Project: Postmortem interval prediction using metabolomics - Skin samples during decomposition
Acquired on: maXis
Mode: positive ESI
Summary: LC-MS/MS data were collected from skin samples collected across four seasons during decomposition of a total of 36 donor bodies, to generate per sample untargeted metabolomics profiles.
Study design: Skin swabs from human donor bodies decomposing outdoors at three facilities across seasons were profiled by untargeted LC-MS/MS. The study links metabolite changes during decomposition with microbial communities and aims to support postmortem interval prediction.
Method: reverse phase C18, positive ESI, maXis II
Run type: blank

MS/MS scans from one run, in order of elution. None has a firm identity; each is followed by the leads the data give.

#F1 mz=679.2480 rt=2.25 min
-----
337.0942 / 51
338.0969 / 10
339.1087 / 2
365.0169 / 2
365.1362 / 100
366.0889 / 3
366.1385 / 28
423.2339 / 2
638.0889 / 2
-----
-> Best ion formula, uncertain: C35H35N8O5S+. This scan alone may not settle the call.
Candidates for C35H34N8O5S [M+H]+, with the chance of each: 0.24 [C-]#[N+]C(=Cc1cc2c(s1)-c1ccc(N(C)CCOC(=O)NCc3ccc(COc4nc(N)nc5nc[nH]c45)cc3)cc1C2(C)C)C(=O)OC; 0.07 COC(=O)C(C#N)=Cc1cc2c(s1)-c1ccc(N(C)CCOC(=O)NCc3ccc(COc4nc(N)nc5nc[nH]c45)cc3)cc1C2(C)C; 0.69 something else

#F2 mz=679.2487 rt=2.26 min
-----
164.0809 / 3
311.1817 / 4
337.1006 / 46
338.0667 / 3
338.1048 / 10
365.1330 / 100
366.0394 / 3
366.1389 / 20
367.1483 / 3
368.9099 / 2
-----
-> Best ion formula, uncertain: C35H35N8O5S+. This scan alone may not settle the call.
Candidates for C35H34N8O5S [M+H]+, with the chance of each: 0.24 [C-]#[N+]C(=Cc1cc2c(s1)-c1ccc(N(C)CCOC(=O)NCc3ccc(COc4nc(N)nc5nc[nH]c45)cc3)cc1C2(C)C)C(=O)OC; 0.07 COC(=O)C(C#N)=Cc1cc2c(s1)-c1ccc(N(C)CCOC(=O)NCc3ccc(COc4nc(N)nc5nc[nH]c45)cc3)cc1C2(C)C; 0.69 something else

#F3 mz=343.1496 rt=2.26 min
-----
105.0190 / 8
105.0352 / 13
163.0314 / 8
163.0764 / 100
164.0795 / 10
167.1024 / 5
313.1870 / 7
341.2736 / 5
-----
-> Tentatively Di(propylene glycol) dibenzoate, CC(COCC(C)OC(=O)c1ccccc1)OC(=O)c1ccccc1 (C20H22O5, [M+H]+).
Candidates for C20H22O5 [M+H]+, with the chance of each: 0.60 Di(propylene glycol) dibenzoate, CC(COCC(C)OC(=O)c1ccccc1)OC(=O)c1ccccc1; 0.11 2-(2-benzoyloxypropoxy)propyl benzoate, CC(COC(=O)c1ccccc1)OCC(C)OC(=O)c1ccccc1; 0.10 3-(3-benzoyloxypropoxy)propyl benzoate, O=C(OCCCOCCCOC(=O)c1ccccc1)c1ccccc1; 0.09 2-(1-benzoyloxypropan-2-yloxy)propyl benzoate, CC(COC(=O)c1ccccc1)OC(C)COC(=O)c1ccccc1; 0.10 something else
Fragment ions: 163.0764 C10H11O2+; 105.0352 C7H5O+; 105.0190 C3H5O4+

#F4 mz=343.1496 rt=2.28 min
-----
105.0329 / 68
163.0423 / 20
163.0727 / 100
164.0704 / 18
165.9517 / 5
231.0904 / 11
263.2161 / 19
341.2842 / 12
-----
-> The ion is C20H23O5+. This scan alone may not settle the call. Much of the strong signal is not assigned to this ion.

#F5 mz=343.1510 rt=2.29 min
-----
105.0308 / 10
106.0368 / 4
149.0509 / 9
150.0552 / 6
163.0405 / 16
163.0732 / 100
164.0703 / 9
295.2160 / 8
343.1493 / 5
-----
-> The ion is C20H23O5+. This scan alone may not settle the call. Much of the strong signal is not assigned to this ion.

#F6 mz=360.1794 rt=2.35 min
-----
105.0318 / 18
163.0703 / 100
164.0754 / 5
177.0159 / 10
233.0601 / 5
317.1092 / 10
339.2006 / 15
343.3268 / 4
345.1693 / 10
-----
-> The ion is C20H26NO5+. This scan alone may not settle the call. Much of the strong signal is not assigned to this ion.

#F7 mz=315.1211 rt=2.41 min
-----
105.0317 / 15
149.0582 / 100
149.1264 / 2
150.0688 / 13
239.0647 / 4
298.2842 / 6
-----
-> Tentatively Diethylene glycol dibenzoate, O=C(OCCOCCOC(=O)c1ccccc1)c1ccccc1 (C18H18O5, [M+H]+). This scan alone may not settle the call.
Candidates for C18H18O5 [M+H]+, with the chance of each: 0.52 Diethylene glycol dibenzoate, O=C(OCCOCCOC(=O)c1ccccc1)c1ccccc1; 0.48 something else
Fragment ions: 149.0582 C9H9O2+

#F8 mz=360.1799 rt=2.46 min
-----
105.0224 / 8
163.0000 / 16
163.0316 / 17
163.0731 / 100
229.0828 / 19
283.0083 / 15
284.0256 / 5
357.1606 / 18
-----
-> The ion is C20H26NO5+. This scan alone may not settle the call. Much of the strong signal is not assigned to this ion.

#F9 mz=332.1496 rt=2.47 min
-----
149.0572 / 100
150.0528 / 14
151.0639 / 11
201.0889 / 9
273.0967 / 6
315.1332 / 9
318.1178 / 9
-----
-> The ion is C18H22NO5+. This scan alone may not settle the call. Much of the strong signal is not assigned to this ion.

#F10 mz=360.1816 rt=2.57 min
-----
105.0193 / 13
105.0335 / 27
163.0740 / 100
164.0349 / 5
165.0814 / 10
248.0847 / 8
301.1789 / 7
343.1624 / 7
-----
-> Likely Di(propylene glycol) dibenzoate, CC(COCC(C)OC(=O)c1ccccc1)OC(=O)c1ccccc1 or a close isomer (C20H22O5, [M+NH4]+). Class: Benzene and substituted derivatives. This scan alone may not settle the call.
Candidates for C20H22O5 [M+NH4]+, with the chance of each: 0.46 Di(propylene glycol) dibenzoate, CC(COCC(C)OC(=O)c1ccccc1)OC(=O)c1ccccc1; 0.19 2-(2-benzoyloxypropoxy)propyl benzoate, CC(COC(=O)c1ccccc1)OCC(C)OC(=O)c1ccccc1; 0.09 2-(1-benzoyloxypropan-2-yloxy)propyl benzoate, CC(COC(=O)c1ccccc1)OC(C)COC(=O)c1ccccc1; 0.08 3-(3-benzoyloxypropoxy)propyl benzoate, O=C(OCCCOCCCOC(=O)c1ccccc1)c1ccccc1; 0.18 something else
Fragment ions: 301.1789 C19H25O3+; 164.0349 C8H6NO3+; 163.0740 C10H11O2+; 105.0335 C7H5O+; 105.0193 C3H5O4+

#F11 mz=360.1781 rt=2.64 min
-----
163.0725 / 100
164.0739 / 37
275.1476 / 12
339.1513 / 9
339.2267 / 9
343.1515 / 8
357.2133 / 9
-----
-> Best ion formula, uncertain: C20H26NO5+. This scan alone may not settle the call. Much of the strong signal is not assigned to this ion.

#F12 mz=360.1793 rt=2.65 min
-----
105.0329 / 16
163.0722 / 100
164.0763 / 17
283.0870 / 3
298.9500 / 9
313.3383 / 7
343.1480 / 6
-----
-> Best ion formula, uncertain: C20H26NO5+. This scan alone may not settle the call. Much of the strong signal is not assigned to this ion.

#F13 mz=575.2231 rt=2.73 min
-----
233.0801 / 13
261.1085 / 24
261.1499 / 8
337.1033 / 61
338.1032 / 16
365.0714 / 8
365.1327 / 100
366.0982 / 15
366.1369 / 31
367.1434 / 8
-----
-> C31H36NaO9+; most likely C31H36O9 as [M+Na]+. No structure assigned.
Fragment ions: 365.1327 C20H22NaO5+; 337.1033 C18H18NaO5+; 261.1499 C16H21O3+; 261.1085 C13H18NaO4+

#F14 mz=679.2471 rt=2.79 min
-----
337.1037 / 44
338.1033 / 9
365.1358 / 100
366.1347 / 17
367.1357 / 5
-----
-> Candidate ion formulas, none certain: C29H43O18+, score 0.13.

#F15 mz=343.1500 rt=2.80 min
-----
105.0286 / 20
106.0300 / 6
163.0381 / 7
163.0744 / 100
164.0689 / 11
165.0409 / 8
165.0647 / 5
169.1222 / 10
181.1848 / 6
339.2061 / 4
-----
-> Tentatively Di(propylene glycol) dibenzoate, CC(COCC(C)OC(=O)c1ccccc1)OC(=O)c1ccccc1 (C20H22O5, [M+H]+). This scan alone may not settle the call.
Candidates for C20H22O5 [M+H]+, with the chance of each: 0.50 Di(propylene glycol) dibenzoate, CC(COCC(C)OC(=O)c1ccccc1)OC(=O)c1ccccc1; 0.04 2-(2-benzoyloxypropoxy)propyl benzoate, CC(COC(=O)c1ccccc1)OCC(C)OC(=O)c1ccccc1; 0.46 something else
Fragment ions: 169.1222 C10H17O2+; 163.0744 C10H11O2+; 163.0381 C9H7O3+

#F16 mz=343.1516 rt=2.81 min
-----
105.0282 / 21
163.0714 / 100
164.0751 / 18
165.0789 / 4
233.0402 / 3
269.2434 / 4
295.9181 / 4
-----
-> The ion is C20H23O5+. This scan alone may not settle the call. Much of the strong signal is not assigned to this ion.

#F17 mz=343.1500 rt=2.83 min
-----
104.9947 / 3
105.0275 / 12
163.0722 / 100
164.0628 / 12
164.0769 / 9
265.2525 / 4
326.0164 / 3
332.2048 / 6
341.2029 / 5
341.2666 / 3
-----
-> The ion is C20H23O5+. This scan alone may not settle the call. Much of the strong signal is not assigned to this ion.

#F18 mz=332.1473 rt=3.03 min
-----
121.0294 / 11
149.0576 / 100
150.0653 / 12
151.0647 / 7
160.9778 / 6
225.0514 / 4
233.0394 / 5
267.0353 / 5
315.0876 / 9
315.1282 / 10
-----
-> The ion is C18H22NO5+. This scan alone may not settle the call. Much of the strong signal is not assigned to this ion.

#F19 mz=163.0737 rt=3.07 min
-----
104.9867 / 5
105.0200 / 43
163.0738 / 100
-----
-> The ion is C10H11O2+. This scan alone may not settle the call.

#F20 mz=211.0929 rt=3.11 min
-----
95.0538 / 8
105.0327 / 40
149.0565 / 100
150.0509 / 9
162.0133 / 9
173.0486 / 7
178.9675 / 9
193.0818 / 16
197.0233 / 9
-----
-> Neutral losses: H2O to 193.0818.

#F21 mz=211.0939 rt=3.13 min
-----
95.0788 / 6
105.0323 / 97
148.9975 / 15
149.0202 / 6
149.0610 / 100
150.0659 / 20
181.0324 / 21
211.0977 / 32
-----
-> [M+H]+ of C11H14O4, probably 2-(2-Hydroxyethoxy)ethyl benzoate, O=C(OCCOCCO)c1ccccc1.
Candidates for C11H14O4 [M+H]+, with the chance of each: 0.74 2-(2-Hydroxyethoxy)ethyl benzoate, O=C(OCCOCCO)c1ccccc1; 0.26 something else
Fragment ions: 211.0977 C11H15O4+ precursor; 149.0610 C9H9O2+ (piece *CCOC(=O)c1ccccc1); 105.0323 C7H5O+ benzoyl

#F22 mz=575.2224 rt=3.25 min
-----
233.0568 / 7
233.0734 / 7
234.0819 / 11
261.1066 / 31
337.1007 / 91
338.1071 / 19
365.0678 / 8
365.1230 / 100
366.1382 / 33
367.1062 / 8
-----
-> Best ion formula, uncertain: C31H36NaO9+. This scan alone may not settle the call. Much of the strong signal is not assigned to this ion.

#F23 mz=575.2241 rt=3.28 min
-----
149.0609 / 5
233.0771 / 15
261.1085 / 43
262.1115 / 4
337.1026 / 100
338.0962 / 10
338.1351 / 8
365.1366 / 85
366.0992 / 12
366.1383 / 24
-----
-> C31H36NaO9+; most likely C31H36O9 as [M+Na]+. No structure assigned. This scan alone may not settle the call.
Fragment ions: 337.1026 C18H18NaO5+; 261.1085 C13H18NaO4+; 233.0771 C11H14NaO4+; 149.0609 C9H9O2+

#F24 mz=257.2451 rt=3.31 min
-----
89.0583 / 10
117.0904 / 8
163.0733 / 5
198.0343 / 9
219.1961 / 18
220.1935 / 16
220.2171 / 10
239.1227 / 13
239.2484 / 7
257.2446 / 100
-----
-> Best ion formula, uncertain: C16H33O2+. This scan alone may not settle the call.

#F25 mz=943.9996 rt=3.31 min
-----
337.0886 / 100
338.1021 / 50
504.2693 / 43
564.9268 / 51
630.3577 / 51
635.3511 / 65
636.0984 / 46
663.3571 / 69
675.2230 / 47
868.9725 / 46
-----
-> Neutral losses: C2H5NO2 to 868.9725.

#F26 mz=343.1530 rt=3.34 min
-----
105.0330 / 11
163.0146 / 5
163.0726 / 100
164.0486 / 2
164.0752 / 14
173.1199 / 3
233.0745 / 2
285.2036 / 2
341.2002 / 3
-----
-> The ion is C20H23O5+. This scan alone may not settle the call. Much of the strong signal is not assigned to this ion.

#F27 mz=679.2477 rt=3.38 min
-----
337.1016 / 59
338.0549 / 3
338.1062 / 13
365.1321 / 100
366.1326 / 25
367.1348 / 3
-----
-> Candidate ion formulas, none certain: C29H43O18+, score 0.11.

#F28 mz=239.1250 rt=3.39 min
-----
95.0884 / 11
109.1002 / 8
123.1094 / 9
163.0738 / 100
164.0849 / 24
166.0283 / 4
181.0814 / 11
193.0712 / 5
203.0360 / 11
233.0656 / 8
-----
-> C13H19O4+; most likely C13H18O4 as [M+H]+. No structure assigned. This scan alone may not settle the call.
Candidates for C13H18O4 [M+H]+, with the chance of each: 0.29 1-(2-hydroxypropoxy)propan-2-yl benzoate, CC(O)COCC(C)OC(=O)c1ccccc1; 0.06 1-(1-hydroxypropan-2-yloxy)propan-2-yl benzoate, CC(CO)OCC(C)OC(=O)c1ccccc1; 0.65 something else
Fragment ions: 163.0738 C10H11O2+; 109.1002 C8H13+

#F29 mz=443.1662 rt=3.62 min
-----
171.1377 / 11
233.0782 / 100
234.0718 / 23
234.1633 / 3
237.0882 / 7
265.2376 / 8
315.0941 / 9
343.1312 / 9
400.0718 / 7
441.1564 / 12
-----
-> The ion is C22H28NaO8+. This scan alone may not settle the call.
Fragment ions: 237.0882 C14H14NaO2+; 233.0782 C11H14NaO4+; 171.1377 C10H19O2+

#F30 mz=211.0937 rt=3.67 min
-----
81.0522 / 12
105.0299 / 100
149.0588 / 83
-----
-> The ion is C11H15O4+. This scan alone may not settle the call. Much of the strong signal is not assigned to this ion.

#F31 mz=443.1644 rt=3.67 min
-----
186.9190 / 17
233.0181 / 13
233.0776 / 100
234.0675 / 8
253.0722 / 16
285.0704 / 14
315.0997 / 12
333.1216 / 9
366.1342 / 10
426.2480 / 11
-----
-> Best ion formula, uncertain: C22H28NaO8+. This scan alone may not settle the call.
Fragment ions: 285.0704 C14H14NaO5+; 253.0722 C12H13O6+; 233.0776 C11H14NaO4+

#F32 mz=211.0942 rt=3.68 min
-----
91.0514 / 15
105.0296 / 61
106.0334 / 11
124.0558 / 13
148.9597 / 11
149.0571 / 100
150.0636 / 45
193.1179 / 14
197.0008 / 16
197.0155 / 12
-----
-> Best ion formula, uncertain: C11H15O4+. This scan alone may not settle the call. Much of the strong signal is not assigned to this ion.

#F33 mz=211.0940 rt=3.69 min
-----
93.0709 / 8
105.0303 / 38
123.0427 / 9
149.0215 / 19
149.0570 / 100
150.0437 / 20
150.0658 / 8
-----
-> The ion is C11H15O4+. This scan alone may not settle the call. Much of the strong signal is not assigned to this ion.

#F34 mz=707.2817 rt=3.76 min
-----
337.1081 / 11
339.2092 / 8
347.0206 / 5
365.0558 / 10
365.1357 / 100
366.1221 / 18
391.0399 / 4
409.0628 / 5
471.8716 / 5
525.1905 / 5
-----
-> Best ion formula, uncertain: C40H44NaO10+. This ion alone may not settle the call.
Fragment ions: 391.0399 C19H12NaO8+
